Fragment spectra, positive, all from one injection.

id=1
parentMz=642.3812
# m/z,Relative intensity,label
116.0712,20,C5H10NO2+
129.1015,58,C6H13N2O+
136.0741,22,C6H8N4+•
173.1275,20,C8H17N2O2+
180.0489,19,C5H10NO6+
181.0532,20,
186.0878,19,
187.1076,81,C8H15N2O3+
187.1423,19,
197.1273,54,C10H17N2O2+
201.1225,26,C9H17N2O3+
213.1213,32,
214.1576,50,C15H20N+
215.1401,40,C13H17N3+•
216.0964,21,C8H14N3O4+
224.1394,18,C11H18N3O2+
225.1233,33,C11H17N2O3+
227.1013,31,C10H15N2O4+
228.1368,22,C15H18NO+
242.1489,93,C11H20N3O3+
243.1521,24,
299.1664,18,C8H23N6O6+
300.1898,22,C14H26N3O4+
308.1617,32,
325.1866,100,
326.1797,33,
328.0973,19,
343.1997,50,C20H27N2O3+
344.2024,22,
394.2511,17,
411.2653,19,
428.2855,19,
438.2697,71,
456.2845,28,C26H38N3O4+
518.2336,19,
624.3633,21,
//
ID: Ion C29H52N7O9+, likely [M+H]+ of C29H51N7O9; structure open. (p = 0.90). tR 240 s.

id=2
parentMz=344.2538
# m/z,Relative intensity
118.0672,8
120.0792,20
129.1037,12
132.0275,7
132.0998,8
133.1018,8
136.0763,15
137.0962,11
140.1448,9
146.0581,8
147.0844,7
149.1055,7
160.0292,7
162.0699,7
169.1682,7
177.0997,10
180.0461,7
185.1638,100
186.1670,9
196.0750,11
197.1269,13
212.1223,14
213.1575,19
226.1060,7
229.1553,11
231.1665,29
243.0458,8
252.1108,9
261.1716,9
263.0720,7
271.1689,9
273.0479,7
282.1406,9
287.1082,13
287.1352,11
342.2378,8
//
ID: Tentative composition C17H34N3O4+. tR 233 s.

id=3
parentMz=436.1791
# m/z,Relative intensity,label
118.0652,4,
120.0797,5,C8H10N+
129.1022,4,
139.0210,9,C7H7OS+
140.0276,3,
144.1027,4,
146.0596,17,C9H8NO+
147.0676,24,C9H9NO+•
148.0729,5,
149.0833,16,C9H11NO+•
150.0909,15,C9H12NO+
152.0529,34,C8H10NS+
165.0545,64,C9H9O3+
166.0579,6,
180.0477,64,C9H10NOS+
181.0550,90,C9H11NOS+•
182.0584,12,
195.0116,4,
253.1423,6,C14H21O4+
259.0416,4,
285.0548,4,
302.0834,31,C16H16NO3S+
303.0868,4,
344.0948,20,
345.0977,4,
362.1049,100,C18H20NO5S+
363.1080,16,
364.1037,7,
418.1689,6,C22H28NO5S+
433.2377,4,
436.1786,4,C22H30NO6S+ precursor
//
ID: Tentative composition C22H30NO6S+. (p = 0.68). tR 241 s.

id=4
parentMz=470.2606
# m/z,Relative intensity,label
101.0714,30,C4H9N2O+
120.0815,32,
129.0652,11,C5H9N2O2+
129.1015,12,C6H13N2O+
132.1019,13,C6H14NO2+
136.0741,24,C6H8N4+•
137.0600,11,C8H9O2+
138.0652,10,C6H8N3O+
138.0898,12,
147.0416,24,C7H5N3O+•
155.1166,10,C8H15N2O+
156.0755,20,C6H10N3O2+
166.0884,15,
177.0988,11,
183.0836,10,
183.1117,100,C9H15N2O2+
184.1158,22,
189.0881,12,C10H11N3O+•
197.1286,46,C10H17N2O2+
198.1250,12,
201.1264,19,C14H17O+
204.1003,29,C12H14NO2+
211.1082,25,C10H15N2O3+
215.1344,27,
225.1203,12,
229.1226,15,C15H17O2+
229.1545,18,C11H21N2O3+
242.1511,35,
243.1353,21,C14H17N3O+•
257.1250,10,
260.1559,10,
268.1344,10,
324.2273,18,C17H30N3O3+
339.1657,21,C15H23N4O5+
453.2386,12,
470.2604,18,C21H36N5O7+ precursor
//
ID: Ion C21H36N5O7+, likely [M+H]+ of C21H35N5O7; structure open. (p = 0.81). tR 241 s.
Chance of each structure for C21H35N5O7 [M+H]+: CC(C)CC(NC(=O)C(CCC(N)=O)NC(=O)C(NC(=O)C1CCC(=O)N1)C(C)C)C(=O)O (in silico) 0.08; CCC(C)C(NC(=O)C(CCC(N)=O)NC(=O)C(NC(=O)C1CCC(=O)N1)C(C)C)C(=O)O (in silico) 0.07; other 0.85

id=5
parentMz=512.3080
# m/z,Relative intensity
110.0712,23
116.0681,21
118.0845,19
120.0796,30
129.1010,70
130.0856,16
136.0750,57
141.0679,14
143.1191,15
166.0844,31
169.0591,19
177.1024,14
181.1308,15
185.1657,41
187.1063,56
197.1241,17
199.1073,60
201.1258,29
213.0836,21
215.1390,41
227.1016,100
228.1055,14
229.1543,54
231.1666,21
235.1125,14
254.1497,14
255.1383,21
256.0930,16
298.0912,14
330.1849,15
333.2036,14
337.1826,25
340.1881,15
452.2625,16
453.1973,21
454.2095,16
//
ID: Fragments with one fitting formula: 120.0796 C8H10N+. Often a marker: 120.0796 (phenylalanine immonium); isomers are possible. Formula: undetermined. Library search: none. tR 240 s.

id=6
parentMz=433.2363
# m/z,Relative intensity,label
109.1004,5,C8H13+
110.0711,5,
118.0644,5,C8H8N+
120.0799,7,C8H10N+
123.1146,6,
130.0858,10,C6H12NO2+
136.0766,6,
139.0214,8,C7H7OS+
144.1012,19,C7H14NO2+
146.0605,13,C9H8NO+
147.0685,17,
148.0731,6,
148.0968,5,C6H14NO3+
149.0827,15,C9H11NO+•
150.0907,17,C9H12NO+
151.1097,18,
152.0523,28,C8H10NS+
165.0537,61,C9H9O3+
169.1217,11,C10H17O2+
173.1266,6,
178.0304,5,C9H8NOS+
180.0475,62,C9H10NOS+
181.0550,82,C9H11NOS+•
182.0608,6,
183.1471,5,
195.0113,5,C9H7O3S+
253.1422,42,C14H21O4+
254.1451,7,
256.1552,7,
298.1997,6,C16H28NO4+
302.0844,19,
313.2251,5,
344.0950,25,
362.1058,100,
363.1107,6,
433.2371,51,C20H37N2O6S+ precursor
//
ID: Tentative composition C20H37N2O6S+. A better scan would help confirm this. (p = 0.72). tR 241 s.

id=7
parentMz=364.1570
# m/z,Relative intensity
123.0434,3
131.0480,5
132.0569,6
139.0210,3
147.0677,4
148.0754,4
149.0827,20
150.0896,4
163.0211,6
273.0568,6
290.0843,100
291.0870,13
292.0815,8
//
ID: Ranked ion formulas (unconfirmed): C19H26NO4S+ (score 0.38, explains 67%). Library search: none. tR 252 s.

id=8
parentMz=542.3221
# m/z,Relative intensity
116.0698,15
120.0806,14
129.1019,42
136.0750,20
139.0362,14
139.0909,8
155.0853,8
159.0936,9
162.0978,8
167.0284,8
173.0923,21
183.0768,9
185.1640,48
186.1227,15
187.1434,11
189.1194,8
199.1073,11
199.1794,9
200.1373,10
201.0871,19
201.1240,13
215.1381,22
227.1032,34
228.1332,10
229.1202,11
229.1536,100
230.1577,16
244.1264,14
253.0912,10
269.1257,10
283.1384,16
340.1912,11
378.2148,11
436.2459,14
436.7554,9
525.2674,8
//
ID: Fragments with one fitting formula: 155.0853 C12H11+, 120.0806 C8H10N+, 116.0698 C5H10NO2+. Formula: undetermined. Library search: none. tR 245 s.

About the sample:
Listed for the study as a whole: Homo sapiens, Rattus norvegicus
Acquired on: maXis
Preparation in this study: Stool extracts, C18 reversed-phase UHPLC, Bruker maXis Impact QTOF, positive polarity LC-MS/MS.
Material: stool
Method: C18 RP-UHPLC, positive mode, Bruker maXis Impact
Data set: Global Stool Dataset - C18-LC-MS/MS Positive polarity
Keywords: Stool
